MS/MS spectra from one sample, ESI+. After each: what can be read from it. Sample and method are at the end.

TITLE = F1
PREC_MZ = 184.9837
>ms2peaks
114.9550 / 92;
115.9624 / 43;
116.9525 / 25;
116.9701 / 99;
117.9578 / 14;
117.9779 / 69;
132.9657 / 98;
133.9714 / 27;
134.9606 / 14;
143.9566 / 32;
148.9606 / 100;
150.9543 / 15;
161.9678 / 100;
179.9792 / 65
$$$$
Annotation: Likely inorganic or metal-containing ion. Eluted at 10.0 min.

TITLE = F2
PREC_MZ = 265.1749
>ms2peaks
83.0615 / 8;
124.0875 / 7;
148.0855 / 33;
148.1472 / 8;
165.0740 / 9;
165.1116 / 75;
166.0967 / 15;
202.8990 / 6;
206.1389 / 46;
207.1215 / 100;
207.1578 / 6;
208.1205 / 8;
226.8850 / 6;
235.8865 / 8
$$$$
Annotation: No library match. Candidate ion formulas, none certain: C11H25N2O5+ (67% of fragment height). Fragments with one fitting formula: 83.0615 C4H7N2+. Eluted at 10.0 min.

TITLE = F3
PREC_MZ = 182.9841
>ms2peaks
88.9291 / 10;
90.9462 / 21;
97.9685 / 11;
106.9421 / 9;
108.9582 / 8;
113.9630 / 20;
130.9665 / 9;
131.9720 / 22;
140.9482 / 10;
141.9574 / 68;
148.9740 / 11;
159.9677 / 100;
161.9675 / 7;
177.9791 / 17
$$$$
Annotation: Likely inorganic or metal-containing ion. Eluted at 10.1 min.

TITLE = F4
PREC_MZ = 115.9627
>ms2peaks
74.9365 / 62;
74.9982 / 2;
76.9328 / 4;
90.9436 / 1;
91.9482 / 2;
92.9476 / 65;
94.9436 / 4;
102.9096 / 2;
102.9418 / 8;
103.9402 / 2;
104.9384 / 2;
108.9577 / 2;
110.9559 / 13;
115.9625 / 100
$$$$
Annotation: Likely inorganic or metal-containing ion. A better scan would help confirm this. Eluted at 10.0 min.

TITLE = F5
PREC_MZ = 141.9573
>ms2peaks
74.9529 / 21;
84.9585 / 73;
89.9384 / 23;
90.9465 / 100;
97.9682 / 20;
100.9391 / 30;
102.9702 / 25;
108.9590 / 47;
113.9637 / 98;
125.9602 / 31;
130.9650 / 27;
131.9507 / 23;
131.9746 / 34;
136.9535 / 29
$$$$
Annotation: Likely inorganic or metal-containing ion. Eluted at 10.1 min.

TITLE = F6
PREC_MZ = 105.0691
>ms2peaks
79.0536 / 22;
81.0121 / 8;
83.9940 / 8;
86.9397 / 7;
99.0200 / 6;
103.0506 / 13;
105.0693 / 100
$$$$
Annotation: The ion is C8H9+. A better scan would help confirm this. Eluted at 10.1 min.

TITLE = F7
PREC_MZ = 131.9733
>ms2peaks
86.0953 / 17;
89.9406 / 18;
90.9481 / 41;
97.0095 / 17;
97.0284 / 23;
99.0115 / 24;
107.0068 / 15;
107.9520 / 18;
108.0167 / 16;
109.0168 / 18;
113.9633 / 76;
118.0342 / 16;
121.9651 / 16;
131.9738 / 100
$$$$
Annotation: Likely inorganic or metal-containing ion. A better scan would help confirm this. Eluted at 10.1 min.

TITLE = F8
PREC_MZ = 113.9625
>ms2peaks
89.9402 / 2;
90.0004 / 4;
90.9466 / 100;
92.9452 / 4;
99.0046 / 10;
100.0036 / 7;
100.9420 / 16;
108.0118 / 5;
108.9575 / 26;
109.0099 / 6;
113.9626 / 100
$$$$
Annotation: Likely inorganic or metal-containing ion. A better scan would help confirm this. Eluted at 10.1 min.

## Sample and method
Species named by the depositors: Escherichia coli
Acquired on: maXis 4G
Extract: solid-phase extraction, methanol eluate
Material: culture supernatant
Medium: tryptic soy broth
Dataset: AMG Bloom Attack
Accession: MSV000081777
